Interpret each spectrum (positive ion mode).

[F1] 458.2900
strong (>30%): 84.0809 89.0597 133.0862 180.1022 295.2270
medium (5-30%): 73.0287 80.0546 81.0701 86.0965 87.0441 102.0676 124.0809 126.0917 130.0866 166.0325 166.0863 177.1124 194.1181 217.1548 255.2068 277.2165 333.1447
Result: Assigned ions: 295.2270 C18H31O3+, 180.1022 C10H14NO2+, 130.0866 C6H12NO2+, 84.0809 C5H10N+. Best ion formula, uncertain: C27H40NO5+. (p = 0.69). RT 3.3 min.

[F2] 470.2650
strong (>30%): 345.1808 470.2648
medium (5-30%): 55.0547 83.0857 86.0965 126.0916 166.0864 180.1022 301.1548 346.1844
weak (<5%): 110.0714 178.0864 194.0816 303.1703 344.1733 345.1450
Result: Best ion formula, uncertain: C26H36N3O5+. May be an in-source fragment. (p = 0.83). RT 3.3 min.

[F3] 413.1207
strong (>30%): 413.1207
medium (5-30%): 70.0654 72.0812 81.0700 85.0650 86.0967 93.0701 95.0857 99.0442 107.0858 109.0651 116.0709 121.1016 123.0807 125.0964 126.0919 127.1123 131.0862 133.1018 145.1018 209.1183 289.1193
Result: Small ions: 126.0919 C7H12NO+, 125.0964 C8H13O+, 123.0807 C8H11O+, 107.0858 C8H11+, 95.0857 C7H11+, 86.0967 C5H12N+, 81.0700 C6H9+, 70.0654 C4H8N+. Often a marker: 86.0967 (leucine or isoleucine immonium), 70.0654 (proline immonium); isomers are possible. RT 3.3 min.

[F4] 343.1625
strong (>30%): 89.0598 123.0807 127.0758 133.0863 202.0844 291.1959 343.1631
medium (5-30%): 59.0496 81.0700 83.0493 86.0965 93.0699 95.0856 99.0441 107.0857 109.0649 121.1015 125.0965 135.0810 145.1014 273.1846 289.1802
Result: Ion C17H24N2NaO4+, likely [M+Na]+ of C17H24N2O4; structure open. This ion alone may not settle the call. (p = 0.84). RT 3.3 min.

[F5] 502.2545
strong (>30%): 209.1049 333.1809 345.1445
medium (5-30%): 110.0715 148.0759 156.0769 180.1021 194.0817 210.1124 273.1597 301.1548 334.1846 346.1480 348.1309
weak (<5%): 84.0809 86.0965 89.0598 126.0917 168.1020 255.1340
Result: Ion C26H36N3O7+, likely [M+H]+ of C26H35N3O7; structure open. This scan alone may not settle the call. (p = 0.72). RT 3.4 min.

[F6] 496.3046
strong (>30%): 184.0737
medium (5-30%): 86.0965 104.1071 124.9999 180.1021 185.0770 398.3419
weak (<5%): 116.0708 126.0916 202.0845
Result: Peaks explained: 202.0845 C5H17NO5P+, 184.0737 C5H15NO4P+, 180.1021 C10H14NO2+, 124.9999 C2H6O4P+, 104.1071 C5H14NO+, 86.0965 C5H12N+. Ion C23H47NO8P+, likely [M+H]+ of C23H46NO8P; structure open. Likely class: Glycerophospholipids. (p = 0.90). RT 3.4 min.

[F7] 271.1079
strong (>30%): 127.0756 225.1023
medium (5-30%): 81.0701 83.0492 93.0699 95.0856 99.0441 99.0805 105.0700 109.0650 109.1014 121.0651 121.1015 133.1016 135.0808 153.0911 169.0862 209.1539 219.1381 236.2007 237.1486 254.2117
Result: Formula candidates: C15H15N2O3+ (score 0.88, explains 75%). Top candidate: [M+H]+ of C15H14N2O3. Assuming C15H15N2O3+: main product ions: 225.1023 C14H13N2O+, 127.0756 C7H11O2+, 95.0856 C7H11+, 83.0492 C5H7O+. Losses from the precursor: CH2O2 to 225.1023. RT 3.4 min.

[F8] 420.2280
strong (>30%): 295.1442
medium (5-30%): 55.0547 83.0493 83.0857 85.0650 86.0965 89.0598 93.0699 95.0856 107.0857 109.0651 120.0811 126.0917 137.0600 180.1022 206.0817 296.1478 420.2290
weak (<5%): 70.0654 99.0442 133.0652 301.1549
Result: Best ion formula, uncertain: C25H30N3O3+. This scan alone may not settle the call. (p = 0.69). RT 3.4 min.

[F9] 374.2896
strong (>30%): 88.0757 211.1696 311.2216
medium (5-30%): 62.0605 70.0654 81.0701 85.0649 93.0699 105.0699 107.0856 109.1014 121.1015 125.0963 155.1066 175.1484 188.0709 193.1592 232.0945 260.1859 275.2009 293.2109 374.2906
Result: Fragment formulas: 311.2216 C18H31O4+, 293.2109 C18H29O3+, 211.1696 C13H23O2+, 88.0757 C4H10NO+. Best ion formula, uncertain: C20H40NO5+. (p = 0.59). RT 3.5 min.

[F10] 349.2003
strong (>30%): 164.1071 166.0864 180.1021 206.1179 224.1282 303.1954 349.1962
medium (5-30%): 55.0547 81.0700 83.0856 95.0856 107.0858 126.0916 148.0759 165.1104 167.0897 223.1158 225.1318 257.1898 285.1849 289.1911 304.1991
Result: Losses from the precursor: CH2O2 to 303.1954, CH2O2 + H2O to 285.1849. Small ions: 164.1071 C10H14NO+, 126.0916 C7H12NO+, 107.0858 C8H11+, 95.0856 C7H11+, 83.0856 C6H11+, 81.0700 C6H9+, 55.0547 C4H7+. RT 3.5 min.

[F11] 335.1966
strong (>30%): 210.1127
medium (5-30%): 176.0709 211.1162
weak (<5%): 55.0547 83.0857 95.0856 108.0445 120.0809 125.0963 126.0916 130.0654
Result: Assigned ions: 210.1127 C11H16NO3+, 176.0709 C10H10NO2+. Best ion formula, uncertain: C18H27N2O4+. (p = 0.51). RT 3.6 min.

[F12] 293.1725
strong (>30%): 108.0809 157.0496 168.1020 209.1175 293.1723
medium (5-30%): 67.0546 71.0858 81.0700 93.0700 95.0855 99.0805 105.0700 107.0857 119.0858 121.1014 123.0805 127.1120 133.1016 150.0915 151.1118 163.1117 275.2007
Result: Best ion formula, uncertain: C15H26NaO4+. This ion alone may not settle the call. (p = 0.53). RT 3.6 min.

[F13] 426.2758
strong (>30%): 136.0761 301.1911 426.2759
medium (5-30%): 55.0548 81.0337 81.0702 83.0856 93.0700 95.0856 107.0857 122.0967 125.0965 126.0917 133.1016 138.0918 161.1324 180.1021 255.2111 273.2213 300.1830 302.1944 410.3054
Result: Formula candidates: C25H36N3O3+ (score 0.09, explains 89%). Small ions: 161.1324 C12H17+, 138.0918 C8H12NO+, 136.0761 C8H10NO+, 126.0917 C7H12NO+, 122.0967 C8H12N+, 93.0700 C7H9+, 83.0856 C6H11+, 81.0702 C6H9+. Often a marker: 136.0761 (tyrosine immonium); isomers are possible. RT 3.6 min.

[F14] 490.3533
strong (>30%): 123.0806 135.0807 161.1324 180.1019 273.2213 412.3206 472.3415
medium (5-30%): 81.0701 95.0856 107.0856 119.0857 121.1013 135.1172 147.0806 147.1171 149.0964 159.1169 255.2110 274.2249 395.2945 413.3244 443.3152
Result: Best ion formula, uncertain: C29H48NO5+. This scan alone may not settle the call. (p = 0.59). RT 3.6 min.

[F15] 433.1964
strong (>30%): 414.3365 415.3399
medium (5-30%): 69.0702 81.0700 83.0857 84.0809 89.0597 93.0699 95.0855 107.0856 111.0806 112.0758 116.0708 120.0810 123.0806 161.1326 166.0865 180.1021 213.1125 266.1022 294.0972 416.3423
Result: The ion is C22H29N2O7+. This scan alone may not settle the call. Much of the strong signal is not assigned to this ion. RT 3.6 min.

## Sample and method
Organism or sample type: Homo sapiens
Acquired on: Q Exactive
Study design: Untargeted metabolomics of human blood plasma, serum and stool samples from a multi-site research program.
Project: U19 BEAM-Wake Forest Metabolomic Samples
